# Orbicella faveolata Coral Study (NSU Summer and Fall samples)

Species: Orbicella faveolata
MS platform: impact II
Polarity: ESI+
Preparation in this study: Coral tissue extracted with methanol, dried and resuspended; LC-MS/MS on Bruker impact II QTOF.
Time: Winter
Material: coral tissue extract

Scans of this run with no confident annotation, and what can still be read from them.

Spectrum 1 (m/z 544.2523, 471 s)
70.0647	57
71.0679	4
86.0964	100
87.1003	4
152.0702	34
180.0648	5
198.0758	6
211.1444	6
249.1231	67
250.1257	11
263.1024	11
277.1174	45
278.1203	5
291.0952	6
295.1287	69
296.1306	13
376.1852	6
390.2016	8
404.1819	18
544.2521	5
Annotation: By mass alone: 86.0964 C5H12N+, 70.0647 C4H8N+. Possible markers: 86.0964 (leucine or isoleucine immonium), 70.0647 (proline immonium). Formula: undetermined. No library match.

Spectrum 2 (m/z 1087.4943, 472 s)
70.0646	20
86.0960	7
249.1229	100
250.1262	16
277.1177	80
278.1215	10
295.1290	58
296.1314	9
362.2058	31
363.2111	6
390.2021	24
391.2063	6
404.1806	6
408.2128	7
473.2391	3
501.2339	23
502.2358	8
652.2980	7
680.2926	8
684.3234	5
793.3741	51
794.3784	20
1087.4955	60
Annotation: By mass alone: 86.0960 C5H12N+, 70.0646 C4H8N+. Possible markers: 70.0646 (proline immonium). Formula: undetermined. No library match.

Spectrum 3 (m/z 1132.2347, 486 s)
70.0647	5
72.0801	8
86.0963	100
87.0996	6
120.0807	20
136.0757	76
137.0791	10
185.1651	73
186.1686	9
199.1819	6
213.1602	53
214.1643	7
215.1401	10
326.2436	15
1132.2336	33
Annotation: By mass alone: 136.0757 C8H10NO+, 120.0807 C8H10N+, 86.0963 C5H12N+, 72.0801 C4H10N+, 70.0647 C4H8N+. Possible markers: 136.0757 (tyrosine immonium), 120.0807 (phenylalanine immonium), 86.0963 (leucine or isoleucine immonium). Formula: undetermined. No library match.

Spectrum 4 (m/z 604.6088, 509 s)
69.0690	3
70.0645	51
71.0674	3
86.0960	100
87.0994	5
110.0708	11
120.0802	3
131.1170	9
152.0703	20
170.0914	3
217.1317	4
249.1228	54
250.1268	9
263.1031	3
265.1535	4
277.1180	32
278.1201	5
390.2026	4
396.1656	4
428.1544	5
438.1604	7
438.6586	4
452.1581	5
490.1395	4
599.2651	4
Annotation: By mass alone: 110.0708 C5H8N3+, 86.0960 C5H12N+, 70.0645 C4H8N+. Possible markers: 86.0960 (leucine or isoleucine immonium), 70.0645 (proline immonium). Formula: undetermined. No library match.

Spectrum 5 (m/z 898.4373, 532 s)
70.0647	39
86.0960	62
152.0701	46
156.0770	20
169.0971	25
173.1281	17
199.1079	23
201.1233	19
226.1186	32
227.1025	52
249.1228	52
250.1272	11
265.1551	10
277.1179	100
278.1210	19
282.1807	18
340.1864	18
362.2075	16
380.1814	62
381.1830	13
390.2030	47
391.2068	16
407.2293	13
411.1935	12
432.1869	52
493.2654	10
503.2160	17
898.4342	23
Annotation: By mass alone: 169.0971 C8H13N2O2+, 156.0770 C6H10N3O2+, 86.0960 C5H12N+, 70.0647 C4H8N+. Possible markers: 86.0960 (leucine or isoleucine immonium), 70.0647 (proline immonium). Formula: undetermined. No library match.

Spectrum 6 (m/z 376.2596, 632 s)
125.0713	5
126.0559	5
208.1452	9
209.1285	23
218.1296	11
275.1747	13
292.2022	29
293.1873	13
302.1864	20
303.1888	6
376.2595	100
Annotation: Likely CC(C)(C)C(=O)Nc1cc(NC(=O)C(C)(C)C)cc(NC(=O)C(C)(C)C)c1 (C21H33N3O3, [M+H]+). Class: Benzene and substituted derivatives. Confidence 0.71.
Structure candidates for C21H33N3O3 [M+H]+, most likely first: CC(C)(C)C(=O)Nc1cc(NC(=O)C(C)(C)C)cc(NC(=O)C(C)(C)C)c1: 0.71; other: 0.29
Fragment ions: 376.2595 C21H34N3O3+ (precursor); 302.1864 C17H24N3O2+ loss of C4H10O; 293.1873 C16H25N2O3+ loss of C5H9N; 292.2022 C16H26N3O2+ (*Nc1cc(NC(=O)C(C)(C)C)cc(NC(=O)C(C)(C)C)c1); 275.1747 C16H23N2O2+ (*c1cc(NC(=O)C(C)(C)C)cc(NC(=O)C(C)(C)C)c1); 218.1296 C12H16N3O+; 209.1285 C11H17N2O2+; 208.1452 C11H18N3O+; 126.0559 C6H8NO2+; 125.0713 C6H9N2O+

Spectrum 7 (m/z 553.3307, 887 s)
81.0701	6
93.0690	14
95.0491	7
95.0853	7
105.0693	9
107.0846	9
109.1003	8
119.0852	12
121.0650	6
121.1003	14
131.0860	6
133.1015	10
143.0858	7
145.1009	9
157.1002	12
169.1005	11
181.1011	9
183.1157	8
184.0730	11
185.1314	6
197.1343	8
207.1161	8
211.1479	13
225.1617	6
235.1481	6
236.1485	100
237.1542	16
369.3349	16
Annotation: By mass alone: 145.1009 C11H13+, 143.0858 C11H11+, 133.1015 C10H13+, 131.0860 C10H11+, 121.0650 C8H9O+, 119.0852 C9H11+, 105.0693 C8H9+, 95.0853 C7H11+, 95.0491 C6H7O+, 81.0701 C6H9+. Formula: undetermined. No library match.

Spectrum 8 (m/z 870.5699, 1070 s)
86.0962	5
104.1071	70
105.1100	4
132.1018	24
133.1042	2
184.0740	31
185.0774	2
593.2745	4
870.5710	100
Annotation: By mass alone: 132.1018 C6H14NO2+, 104.1071 C5H14NO+, 86.0962 C5H12N+. Possible markers: 104.1071 (choline). Formula: undetermined. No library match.

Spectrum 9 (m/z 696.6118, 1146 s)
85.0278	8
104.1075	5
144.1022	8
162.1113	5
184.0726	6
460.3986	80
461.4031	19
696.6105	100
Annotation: By mass alone: 144.1022 C7H14NO2+, 104.1075 C5H14NO+, 85.0278 C4H5O2+. Candidate ion formulas, none certain: C42H82NO6+ (74% of fragment height). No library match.

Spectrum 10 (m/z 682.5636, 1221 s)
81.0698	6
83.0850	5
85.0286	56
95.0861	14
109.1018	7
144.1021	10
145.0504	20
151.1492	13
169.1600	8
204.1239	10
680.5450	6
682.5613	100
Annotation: By mass alone: 144.1021 C7H14NO2+, 109.1018 C8H13+, 95.0861 C7H11+, 85.0286 C4H5O2+, 83.0850 C6H11+, 81.0698 C6H9+. Formula: undetermined. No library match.

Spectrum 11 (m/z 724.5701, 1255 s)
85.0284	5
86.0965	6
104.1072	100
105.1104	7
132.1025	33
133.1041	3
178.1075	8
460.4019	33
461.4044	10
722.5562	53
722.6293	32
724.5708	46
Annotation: Best ion formula, uncertain: C42H78NO8+.
Fragment ions: 724.5708 C42H78NO8+ (precursor); 460.4019 C26H54NO5+; 178.1075 C7H16NO4+; 132.1025 C6H14NO2+; 104.1072 C5H14NO+; 86.0965 C5H12N+; 85.0284 C4H5O2+

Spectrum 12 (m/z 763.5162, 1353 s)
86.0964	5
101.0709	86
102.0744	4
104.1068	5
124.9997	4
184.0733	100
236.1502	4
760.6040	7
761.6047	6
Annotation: By mass alone: 104.1068 C5H14NO+, 101.0709 C4H9N2O+. Formula: undetermined. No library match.
